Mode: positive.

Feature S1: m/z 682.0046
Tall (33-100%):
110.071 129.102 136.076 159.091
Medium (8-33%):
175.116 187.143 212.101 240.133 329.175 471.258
By mass alone: 136.076 C8H10NO+. Often a marker: 136.076 (tyrosine immonium); isomers are possible. No confident formula. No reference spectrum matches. RT = 3.7 min

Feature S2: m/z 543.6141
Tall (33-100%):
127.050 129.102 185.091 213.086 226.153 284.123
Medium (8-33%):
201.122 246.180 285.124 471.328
No confident formula. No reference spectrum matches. RT = 3.5 min

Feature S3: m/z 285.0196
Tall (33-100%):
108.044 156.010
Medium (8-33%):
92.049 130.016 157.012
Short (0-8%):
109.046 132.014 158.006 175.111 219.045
[M+H]+ of C10H9ClN4O2S, probably Sulfachloropyridazine, Nc1ccc(S(=O)(=O)Nc2ccc(Cl)nn2)cc1. Class: Benzene and substituted derivatives. Estimated probability 0.77. RT = 3.4 min.
Fragment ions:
- 92.049 = C6H6N+ (piece *c1ccc(N)cc1)
- 108.044 = C6H6NO+ (loss of C4H4ClN3OS)
- 130.016 = C4H5ClN3+ (piece *Nc1ccc(Cl)nn1)
- 156.010 = C6H6NO2S+ (piece *S(=O)(=O)c1ccc(N)cc1)
Candidates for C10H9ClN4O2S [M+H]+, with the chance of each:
- Sulfachloropyridazine, Nc1ccc(S(=O)(=O)Nc2ccc(Cl)nn2)cc1, p=77%
- Sulfaclozine, Nc1ccc(S(=O)(=O)Nc2cncc(Cl)n2)cc1, p=4%
- other, p=19%

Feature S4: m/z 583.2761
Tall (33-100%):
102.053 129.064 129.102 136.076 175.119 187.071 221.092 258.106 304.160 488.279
By mass alone: 102.053 C4H8NO2+. No confident formula. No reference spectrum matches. RT = 3.2 min

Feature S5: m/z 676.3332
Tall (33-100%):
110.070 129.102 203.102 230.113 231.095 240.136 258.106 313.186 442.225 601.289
No confident formula. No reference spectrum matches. RT = 3.1 min

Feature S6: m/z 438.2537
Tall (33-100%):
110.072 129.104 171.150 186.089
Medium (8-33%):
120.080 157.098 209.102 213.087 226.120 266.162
By mass alone: 171.150 C9H19N2O+. No confident formula. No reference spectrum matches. RT = 3.7 min

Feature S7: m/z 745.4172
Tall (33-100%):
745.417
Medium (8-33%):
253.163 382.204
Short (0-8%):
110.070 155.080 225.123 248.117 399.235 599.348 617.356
No confident formula. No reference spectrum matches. RT = 3.1 min

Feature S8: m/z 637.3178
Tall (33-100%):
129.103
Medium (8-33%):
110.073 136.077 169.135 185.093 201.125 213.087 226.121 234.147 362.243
No confident formula. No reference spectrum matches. RT = 3.7 min

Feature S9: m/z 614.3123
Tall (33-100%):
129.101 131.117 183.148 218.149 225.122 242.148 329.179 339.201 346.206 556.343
No confident formula. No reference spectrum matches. RT = 3.2 min

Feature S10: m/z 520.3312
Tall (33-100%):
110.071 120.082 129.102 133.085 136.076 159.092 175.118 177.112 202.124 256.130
Best ion formula, uncertain: C22H50NO12+. A better scan would help confirm this. RT = 3.7 min

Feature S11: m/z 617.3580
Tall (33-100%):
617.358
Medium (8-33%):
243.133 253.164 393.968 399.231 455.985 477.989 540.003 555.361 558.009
Ion C26H49N8O9+, likely [M+H]+ of C26H48N8O9; structure open. Estimated probability 0.76. RT = 3.1 min.
Fragment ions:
- 555.361 = C25H47N8O6+ (loss of CH2O3)
- 617.358 = C26H49N8O9+ (precursor)

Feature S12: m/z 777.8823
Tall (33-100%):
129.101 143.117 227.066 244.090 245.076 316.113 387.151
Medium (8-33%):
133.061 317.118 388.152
No confident formula. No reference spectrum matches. RT = 3.8 min

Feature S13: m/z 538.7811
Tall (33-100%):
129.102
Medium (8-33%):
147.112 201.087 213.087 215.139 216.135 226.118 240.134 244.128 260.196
No confident formula. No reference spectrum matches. RT = 3.8 min

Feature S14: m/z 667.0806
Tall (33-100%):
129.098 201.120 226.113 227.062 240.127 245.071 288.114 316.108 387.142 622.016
No confident formula. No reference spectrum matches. RT = 3.7 min

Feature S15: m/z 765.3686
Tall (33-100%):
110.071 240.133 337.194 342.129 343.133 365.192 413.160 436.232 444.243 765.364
No confident formula. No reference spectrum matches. RT = 3.1 min

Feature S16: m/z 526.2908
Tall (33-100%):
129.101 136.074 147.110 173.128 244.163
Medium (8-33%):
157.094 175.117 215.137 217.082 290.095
No confident formula. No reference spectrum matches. RT = 3.4 min

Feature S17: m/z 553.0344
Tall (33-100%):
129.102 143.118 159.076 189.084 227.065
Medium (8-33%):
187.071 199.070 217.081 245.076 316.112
By mass alone: 143.118 C7H15N2O+. No confident formula. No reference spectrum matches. RT = 3.3 min

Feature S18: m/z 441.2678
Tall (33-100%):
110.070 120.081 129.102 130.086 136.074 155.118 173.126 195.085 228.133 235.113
By mass alone: 155.118 C8H15N2O+. No confident formula. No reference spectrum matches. RT = 3.7 min

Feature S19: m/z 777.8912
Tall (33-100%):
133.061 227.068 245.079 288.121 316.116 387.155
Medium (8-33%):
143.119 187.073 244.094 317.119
By mass alone: 143.119 C7H15N2O+. No confident formula. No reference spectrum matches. RT = 3.7 min

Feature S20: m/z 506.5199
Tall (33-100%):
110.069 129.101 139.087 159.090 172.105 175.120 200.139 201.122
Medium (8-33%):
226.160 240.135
By mass alone: 139.087 C7H11N2O+. No confident formula. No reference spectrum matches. RT = 3.8 min

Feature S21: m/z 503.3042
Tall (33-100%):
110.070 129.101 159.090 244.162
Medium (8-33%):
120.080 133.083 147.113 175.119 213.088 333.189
No confident formula. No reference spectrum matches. RT = 3.7 min

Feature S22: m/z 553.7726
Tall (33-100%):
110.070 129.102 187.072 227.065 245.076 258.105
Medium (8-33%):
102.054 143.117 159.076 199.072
By mass alone: 102.054 C4H8NO2+. No confident formula. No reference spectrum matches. RT = 3.3 min

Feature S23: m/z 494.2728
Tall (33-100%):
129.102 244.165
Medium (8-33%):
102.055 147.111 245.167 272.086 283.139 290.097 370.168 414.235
By mass alone: 147.111 C6H15N2O2+, 102.055 C4H8NO2+. No confident formula. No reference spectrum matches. RT = 3.5 min

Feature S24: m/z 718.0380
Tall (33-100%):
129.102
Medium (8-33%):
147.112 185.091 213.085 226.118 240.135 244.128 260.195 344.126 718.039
No confident formula. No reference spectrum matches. RT = 3.8 min

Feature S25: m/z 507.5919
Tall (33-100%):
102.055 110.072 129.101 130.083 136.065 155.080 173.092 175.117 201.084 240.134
By mass alone: 102.055 C4H8NO2+. No confident formula. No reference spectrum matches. RT = 3.4 min

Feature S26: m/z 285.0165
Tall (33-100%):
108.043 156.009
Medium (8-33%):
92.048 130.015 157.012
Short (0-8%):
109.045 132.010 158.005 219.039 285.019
[M+H]+ of C10H9ClN4O2S; best candidate, uncertain: Sulfachloropyridazine, Nc1ccc(S(=O)(=O)Nc2ccc(Cl)nn2)cc1. Class: Benzene and substituted derivatives. Estimated probability 0.65. RT = 3.4 min.
Fragment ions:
- 92.048 = C6H6N+ (loss of C4H4ClN3O2S)
- 108.043 = C6H6NO+ (loss of C4H4ClN3OS)
- 130.015 = C4H5ClN3+ (loss of C6H5NO2S)
- 132.010 = C4H6NO2S+ (loss of C6H4ClN3)
- 285.019 = C10H10ClN4O2S+ (precursor)
Candidates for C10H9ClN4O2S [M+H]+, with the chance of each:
- Sulfachloropyridazine, Nc1ccc(S(=O)(=O)Nc2ccc(Cl)nn2)cc1, p=65%
- Sulfaclozine, Nc1ccc(S(=O)(=O)Nc2cncc(Cl)n2)cc1, p=5%
- other, p=30%

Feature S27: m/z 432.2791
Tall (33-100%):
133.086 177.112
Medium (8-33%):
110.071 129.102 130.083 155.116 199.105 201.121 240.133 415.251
Ion formula C18H42NO10+; adduct and structure open. A better scan would help confirm this. Estimated probability 0.93. RT = 3.2 min.
Fragment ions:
- 133.086 = C6H13O3+
- 177.112 = C8H17O4+
- 415.251 = C18H39O10+ (loss of NH3)

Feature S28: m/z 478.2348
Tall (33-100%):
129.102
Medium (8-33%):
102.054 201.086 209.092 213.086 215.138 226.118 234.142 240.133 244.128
By mass alone: 102.054 C4H8NO2+. No confident formula. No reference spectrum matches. RT = 3.7 min

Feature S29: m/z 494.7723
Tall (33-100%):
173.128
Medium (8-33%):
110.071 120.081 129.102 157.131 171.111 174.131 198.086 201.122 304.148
No confident formula. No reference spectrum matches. RT = 3.2 min

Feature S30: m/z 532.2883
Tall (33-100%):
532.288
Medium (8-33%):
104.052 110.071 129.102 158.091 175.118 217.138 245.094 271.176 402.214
No confident formula. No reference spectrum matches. RT = 3.3 min

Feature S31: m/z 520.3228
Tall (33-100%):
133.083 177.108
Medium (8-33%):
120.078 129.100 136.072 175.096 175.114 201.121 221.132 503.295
Neutral losses: NH3 to 503.295. No confident formula. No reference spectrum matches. RT = 3.6 min

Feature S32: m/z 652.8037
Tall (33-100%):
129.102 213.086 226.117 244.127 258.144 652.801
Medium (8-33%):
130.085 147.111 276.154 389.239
By mass alone: 147.111 C6H15N2O2+. No confident formula. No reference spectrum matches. RT = 3.3 min

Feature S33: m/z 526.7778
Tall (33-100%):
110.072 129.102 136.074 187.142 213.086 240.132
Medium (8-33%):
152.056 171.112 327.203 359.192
No confident formula. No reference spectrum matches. RT = 3.2 min

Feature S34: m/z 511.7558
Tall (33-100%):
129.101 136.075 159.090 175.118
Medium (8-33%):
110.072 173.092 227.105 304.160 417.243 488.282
No confident formula. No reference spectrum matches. RT = 3.7 min

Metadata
Organism or sample type: Homo sapiens
MS platform: maXis
Preparation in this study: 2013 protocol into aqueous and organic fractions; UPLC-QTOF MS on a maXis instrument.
Method: aqueous extract, maXis
Material: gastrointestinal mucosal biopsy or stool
Dataset: Human dataset
Accession: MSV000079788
